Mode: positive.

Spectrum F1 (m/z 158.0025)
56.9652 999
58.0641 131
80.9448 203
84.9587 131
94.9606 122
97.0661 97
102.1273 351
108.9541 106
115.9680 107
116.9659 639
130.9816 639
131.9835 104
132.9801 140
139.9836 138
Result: Reads as inorganic or metal-containing ion. Retention 4.6 min.

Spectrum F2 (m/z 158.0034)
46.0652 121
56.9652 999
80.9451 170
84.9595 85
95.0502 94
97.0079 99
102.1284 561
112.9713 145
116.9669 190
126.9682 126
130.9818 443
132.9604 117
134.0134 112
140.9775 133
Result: Reads as inorganic or metal-containing ion. Retention 4.9 min.

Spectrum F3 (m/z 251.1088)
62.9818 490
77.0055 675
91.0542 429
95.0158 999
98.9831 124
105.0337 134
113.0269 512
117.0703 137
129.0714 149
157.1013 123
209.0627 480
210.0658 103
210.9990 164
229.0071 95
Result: Neutral losses: C3H6 to 209.0627. Small ions: 157.1013 C12H13+, 117.0703 C9H9+, 91.0542 C7H7+. Commonly read as 91.0542 (benzyl or tropylium), though other structures fit. Formula: undetermined. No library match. Retention 5.9 min.

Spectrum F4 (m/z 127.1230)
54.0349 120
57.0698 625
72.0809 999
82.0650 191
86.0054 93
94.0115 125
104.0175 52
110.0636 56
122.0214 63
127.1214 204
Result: C7H15N2+; most likely C7H14N2 as [M+H]+. No structure assigned. Retention 6.1 min.
Assigned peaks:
57.0698 C4H9+ (C3H6N2 lost)
72.0809 C4H10N+ (C3H5N lost)
82.0650 C5H8N+ (C2H7N lost)

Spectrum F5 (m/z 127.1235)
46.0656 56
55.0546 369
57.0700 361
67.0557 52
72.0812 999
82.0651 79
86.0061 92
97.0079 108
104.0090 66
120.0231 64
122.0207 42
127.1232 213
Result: C7H15N2+; most likely C7H14N2 as [M+H]+. No structure assigned. Retention 6.2 min.
Assigned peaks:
46.0656 C2H8N+ (C5H7N lost)
55.0546 C4H7+ (C3H8N2 lost)
57.0700 C4H9+ (C3H6N2 lost)
72.0812 C4H10N+ (C3H5N lost)
82.0651 C5H8N+ (C2H7N lost)
127.1232 C7H15N2+ precursor

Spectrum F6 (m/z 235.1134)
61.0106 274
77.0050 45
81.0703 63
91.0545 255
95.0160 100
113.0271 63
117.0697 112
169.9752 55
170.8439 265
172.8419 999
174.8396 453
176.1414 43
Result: Small ions: 117.0697 C9H9+, 91.0545 C7H7+, 81.0703 C6H9+. Commonly read as 91.0545 (benzyl or tropylium), though other structures fit. Formula: undetermined. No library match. Retention 6.4 min.

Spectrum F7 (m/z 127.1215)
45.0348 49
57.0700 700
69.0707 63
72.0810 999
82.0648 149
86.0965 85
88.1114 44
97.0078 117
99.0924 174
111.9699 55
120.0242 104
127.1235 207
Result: Ion formula probably C7H15N2+. Retention 6.4 min.
Ranked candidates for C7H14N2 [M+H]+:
CCN=C=NCC(C)C (in silico), p=7%
N'-butyl-N-ethylmethanediimine, CCCCN=C=NCC, p=5%
none of these, p=88%
Assigned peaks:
57.0700 C4H9+ (C3H6N2 lost)
69.0707 C5H9+ (C2H6N2 lost)
72.0810 C4H10N+ (C3H5N lost)
82.0648 C5H8N+ (C2H7N lost)
86.0965 C5H12N+ (C2H3N lost)
88.1114 C5H14N+ (C2HN lost)
99.0924 C5H11N2+ (C2H4 lost)
127.1235 C7H15N2+ precursor

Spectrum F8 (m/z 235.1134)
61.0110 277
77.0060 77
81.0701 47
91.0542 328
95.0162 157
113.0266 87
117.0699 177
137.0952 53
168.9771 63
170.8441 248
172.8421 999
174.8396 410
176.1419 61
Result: Small ions: 117.0699 C9H9+, 91.0542 C7H7+. Commonly read as 91.0542 (benzyl or tropylium), though other structures fit. Formula: undetermined. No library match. Retention 6.5 min.

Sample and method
Source: Taonia atomaria
Acquired on: LCMS-qTOF
Preparation in this study: Algal surface extracted for 5 seconds with methanol; analysed by LC-qTOF mass spectrometry.
Material: algal surface extract
Extract: methanol, 5 s surface rinse
Project: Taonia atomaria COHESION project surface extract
